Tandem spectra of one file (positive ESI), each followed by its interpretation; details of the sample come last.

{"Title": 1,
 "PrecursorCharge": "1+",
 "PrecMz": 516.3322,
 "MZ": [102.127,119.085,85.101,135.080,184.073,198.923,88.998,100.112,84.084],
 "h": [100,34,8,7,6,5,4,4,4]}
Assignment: Small ions: 135.080 C9H11O+, 119.085 C9H11+, 102.127 C6H16N+, 85.101 C6H13+. Observed at 14.0 min.

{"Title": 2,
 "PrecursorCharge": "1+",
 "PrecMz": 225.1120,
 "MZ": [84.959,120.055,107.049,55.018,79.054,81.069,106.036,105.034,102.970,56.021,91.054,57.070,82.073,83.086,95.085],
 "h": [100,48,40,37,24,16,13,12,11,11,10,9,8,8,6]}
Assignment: Ion formula C12H17O4+; adduct and structure open. This scan alone may not settle the call. Much of the strong signal is not assigned to this ion. Observed at 14.0 min.

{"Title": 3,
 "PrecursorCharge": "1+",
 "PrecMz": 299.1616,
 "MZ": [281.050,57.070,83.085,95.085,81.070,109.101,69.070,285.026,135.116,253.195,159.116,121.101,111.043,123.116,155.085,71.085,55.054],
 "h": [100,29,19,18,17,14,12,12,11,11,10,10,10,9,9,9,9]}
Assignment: Small ions: 159.116 C12H15+, 135.116 C10H15+, 109.101 C8H13+, 95.085 C7H11+, 83.085 C6H11+, 81.070 C6H9+, 69.070 C5H9+, 57.070 C4H9+. Observed at 14.0 min.

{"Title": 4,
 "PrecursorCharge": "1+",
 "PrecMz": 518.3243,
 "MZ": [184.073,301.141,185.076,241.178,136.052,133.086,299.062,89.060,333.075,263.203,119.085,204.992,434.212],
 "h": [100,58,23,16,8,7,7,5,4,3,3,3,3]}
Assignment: Fragments: 301.141 C11H26O7P+, 184.073 C5H15NO4P+. Ion formula probably C26H49NO7P+. Observed at 14.0 min.

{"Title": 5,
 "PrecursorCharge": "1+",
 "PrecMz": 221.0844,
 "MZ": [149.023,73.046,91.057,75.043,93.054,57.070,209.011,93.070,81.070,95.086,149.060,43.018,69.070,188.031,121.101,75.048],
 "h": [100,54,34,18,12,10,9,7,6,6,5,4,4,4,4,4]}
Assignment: Small ions: 95.086 C7H11+, 93.070 C7H9+, 93.054 C3H9O3+, 81.070 C6H9+, 75.043 C3H7O2+, 57.070 C4H9+. Observed at 14.1 min.

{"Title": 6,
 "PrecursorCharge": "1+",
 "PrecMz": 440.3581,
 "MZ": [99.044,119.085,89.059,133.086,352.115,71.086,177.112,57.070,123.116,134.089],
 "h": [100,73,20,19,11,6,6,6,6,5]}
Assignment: [M+NH4]+ of C22H46O7; a weak lead is CCCCCCCCCCOCCOCCOCCOCCOCCOCCO or something close to it. This scan alone may not settle the call. Observed at 14.1 min.
Possible structures for C22H46O7 [M+NH4]+ (probability): CCCCCCCCCCOCCOCCOCCOCCOCCOCCO, p=0.51 | CC(C)CCCCCCCOCCOCCOCCOCCOCCOCCO, p=0.04 | something else, p=0.45

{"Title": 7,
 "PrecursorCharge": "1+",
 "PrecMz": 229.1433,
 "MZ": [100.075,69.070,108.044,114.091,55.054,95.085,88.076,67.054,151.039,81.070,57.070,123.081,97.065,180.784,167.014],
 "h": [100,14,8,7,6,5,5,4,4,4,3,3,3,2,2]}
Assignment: Ion formula probably C12H21O4+. Another ion of the same compound would help confirm this. Much of the strong signal is not assigned to this ion. Observed at 14.1 min.

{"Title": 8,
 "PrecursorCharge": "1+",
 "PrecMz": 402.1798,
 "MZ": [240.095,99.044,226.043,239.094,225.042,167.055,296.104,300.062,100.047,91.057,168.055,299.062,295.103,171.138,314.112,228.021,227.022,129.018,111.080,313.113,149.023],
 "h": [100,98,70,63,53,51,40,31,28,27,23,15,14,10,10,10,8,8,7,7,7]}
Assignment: Small ions: 171.138 C10H19O2+, 129.018 C5H5O4+, 111.080 C7H11O+, 99.044 C5H7O2+. Observed at 14.1 min.

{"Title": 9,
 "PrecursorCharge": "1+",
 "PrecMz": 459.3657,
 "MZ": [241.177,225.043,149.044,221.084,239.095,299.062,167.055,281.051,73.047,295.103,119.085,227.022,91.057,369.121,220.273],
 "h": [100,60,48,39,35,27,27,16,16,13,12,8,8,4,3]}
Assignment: Small ions: 149.044 C5H9O5+, 119.085 C9H11+. Observed at 14.1 min.

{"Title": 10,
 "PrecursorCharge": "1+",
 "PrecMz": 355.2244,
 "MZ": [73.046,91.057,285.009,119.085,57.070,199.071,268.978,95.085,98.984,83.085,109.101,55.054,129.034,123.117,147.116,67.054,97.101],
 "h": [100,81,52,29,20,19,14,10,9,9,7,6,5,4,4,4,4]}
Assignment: Small ions: 119.085 C9H11+, 109.101 C8H13+, 95.085 C7H11+, 83.085 C6H11+, 57.070 C4H9+, 55.054 C4H7+. Observed at 14.1 min.

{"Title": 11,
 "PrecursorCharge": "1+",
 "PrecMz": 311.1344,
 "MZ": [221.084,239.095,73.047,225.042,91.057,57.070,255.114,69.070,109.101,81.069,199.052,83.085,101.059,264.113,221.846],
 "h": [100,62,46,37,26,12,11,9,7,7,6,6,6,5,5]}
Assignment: Reads as siloxane background ion. Observed at 14.2 min.

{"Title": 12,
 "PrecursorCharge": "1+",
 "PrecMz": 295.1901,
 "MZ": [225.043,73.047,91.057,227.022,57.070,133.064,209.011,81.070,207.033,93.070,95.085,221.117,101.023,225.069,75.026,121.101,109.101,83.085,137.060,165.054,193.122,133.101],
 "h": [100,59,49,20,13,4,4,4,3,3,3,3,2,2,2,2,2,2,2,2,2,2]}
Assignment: Reads as siloxane background ion. Observed at 14.2 min.

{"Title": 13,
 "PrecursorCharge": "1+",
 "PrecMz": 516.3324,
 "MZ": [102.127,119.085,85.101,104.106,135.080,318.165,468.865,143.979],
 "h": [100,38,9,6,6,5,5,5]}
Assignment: Ranked ion formulas (unconfirmed): C30H46NO6+, score 0.86. Under C30H46NO6+: fragments: 119.085 C9H11+, 104.106 C5H14NO+, 102.127 C6H16N+, 85.101 C6H13+. Observed at 14.2 min.

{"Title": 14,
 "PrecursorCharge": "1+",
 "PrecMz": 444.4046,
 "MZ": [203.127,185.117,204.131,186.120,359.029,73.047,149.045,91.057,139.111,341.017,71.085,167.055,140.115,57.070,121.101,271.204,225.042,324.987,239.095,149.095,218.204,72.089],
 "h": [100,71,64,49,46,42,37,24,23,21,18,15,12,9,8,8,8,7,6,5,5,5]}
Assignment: Assigned ions: 203.127 C10H19O4+, 185.117 C10H17O3+, 139.111 C9H15O+. C26H54NO4+; most likely C26H50O4 as [M+NH4]+. No structure assigned. Much of the strong signal is not assigned to this ion. Observed at 14.3 min.

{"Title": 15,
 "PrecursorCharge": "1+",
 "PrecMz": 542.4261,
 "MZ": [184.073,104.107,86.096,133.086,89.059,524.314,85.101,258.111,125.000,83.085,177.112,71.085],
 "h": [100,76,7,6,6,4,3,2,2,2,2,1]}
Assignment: Small ions: 133.086 C6H13O3+, 104.107 C5H14NO+, 89.059 C4H9O2+, 86.096 C5H12N+. Possible markers: 104.107 (choline). Observed at 14.3 min.

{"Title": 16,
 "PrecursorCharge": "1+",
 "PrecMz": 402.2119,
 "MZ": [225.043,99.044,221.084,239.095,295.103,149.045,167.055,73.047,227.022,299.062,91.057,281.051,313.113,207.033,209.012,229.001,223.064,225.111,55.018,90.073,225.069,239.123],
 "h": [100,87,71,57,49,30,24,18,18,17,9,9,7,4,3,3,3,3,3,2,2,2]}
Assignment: Reads as siloxane background ion. Observed at 14.3 min.

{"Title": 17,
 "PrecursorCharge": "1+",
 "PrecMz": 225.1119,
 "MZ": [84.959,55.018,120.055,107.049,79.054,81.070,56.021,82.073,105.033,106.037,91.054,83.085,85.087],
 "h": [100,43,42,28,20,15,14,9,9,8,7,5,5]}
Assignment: Ion formula C12H17O4+; adduct and structure open. This scan alone may not settle the call. Much of the strong signal is not assigned to this ion. Observed at 14.3 min.

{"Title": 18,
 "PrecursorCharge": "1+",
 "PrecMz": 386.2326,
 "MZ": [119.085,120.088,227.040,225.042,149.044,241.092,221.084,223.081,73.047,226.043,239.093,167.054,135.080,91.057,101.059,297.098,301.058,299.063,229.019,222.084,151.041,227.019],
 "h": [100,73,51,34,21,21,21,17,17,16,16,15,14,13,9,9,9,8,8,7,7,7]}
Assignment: Small ions: 135.080 C9H11O+, 119.085 C9H11+, 101.059 C5H9O2+. Observed at 14.3 min.

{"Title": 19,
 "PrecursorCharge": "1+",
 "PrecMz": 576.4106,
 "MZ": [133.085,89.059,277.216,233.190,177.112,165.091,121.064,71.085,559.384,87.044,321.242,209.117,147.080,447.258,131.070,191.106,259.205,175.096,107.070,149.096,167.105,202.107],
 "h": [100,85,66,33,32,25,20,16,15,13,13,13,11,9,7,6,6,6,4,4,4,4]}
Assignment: Fragments: 277.216 C18H29O2+, 233.190 C16H25O+, 133.085 C6H13O3+, 89.059 C4H9O2+. Tentatively Anapoe-X-114, CC(C)(C)CC(C)(C)c1ccc(OCCOCCOCCOCCOCCOCCOCCOCCO)cc1 (C30H54O9, [M+NH4]+). Observed at 14.4 min.
Possible structures for C30H54O9 [M+NH4]+ (probability): Anapoe-X-114, CC(C)(C)CC(C)(C)c1ccc(OCCOCCOCCOCCOCCOCCOCCOCCO)cc1, p=0.52 | CCCCCCCCc1ccc(OCCOCCOCCOCCOCCOCCOCCOCCO)cc1, p=0.11 | something else, p=0.37

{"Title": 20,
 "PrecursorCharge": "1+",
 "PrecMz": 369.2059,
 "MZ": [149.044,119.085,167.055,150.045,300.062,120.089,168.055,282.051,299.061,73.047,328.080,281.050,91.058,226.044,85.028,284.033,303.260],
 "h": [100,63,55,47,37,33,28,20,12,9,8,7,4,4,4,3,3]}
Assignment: Likely magnesium adduct ion: MgC17H33N2O3S+. Observed at 14.4 min.

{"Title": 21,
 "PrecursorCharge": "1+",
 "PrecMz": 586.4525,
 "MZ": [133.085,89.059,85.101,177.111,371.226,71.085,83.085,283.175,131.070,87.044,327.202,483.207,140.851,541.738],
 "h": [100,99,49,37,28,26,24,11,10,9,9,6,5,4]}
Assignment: Fragments: 177.111 C8H17O4+, 133.085 C6H13O3+, 89.059 C4H9O2+, 85.101 C6H13+. [M+NH4]+ of C29H60O10; a weak lead is CCCCCCCCCCCOCCOCCOCCOCCOCCOCCOCCOCCOCCO or something close to it. Observed at 14.4 min.
Possible structures for C29H60O10 [M+NH4]+ (probability): CCCCCCCCCCCOCCOCCOCCOCCOCCOCCOCCOCCOCCO, p=0.39 | something else, p=0.61

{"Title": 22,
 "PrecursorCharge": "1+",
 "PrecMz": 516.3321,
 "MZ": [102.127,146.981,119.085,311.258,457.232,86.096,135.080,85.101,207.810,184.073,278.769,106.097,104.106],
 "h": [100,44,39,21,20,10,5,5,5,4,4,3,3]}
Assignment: Small ions: 135.080 C9H11O+, 119.085 C9H11+, 102.127 C6H16N+, 86.096 C5H12N+. Observed at 14.4 min.

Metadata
Organism or sample type: Homo sapiens
Mass spectrometer: Orbitrap Eclipse
Run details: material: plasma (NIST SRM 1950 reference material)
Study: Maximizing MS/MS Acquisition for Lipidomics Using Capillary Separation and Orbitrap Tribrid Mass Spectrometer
Tags: lipidomics, nanoLC, tribrid instrument
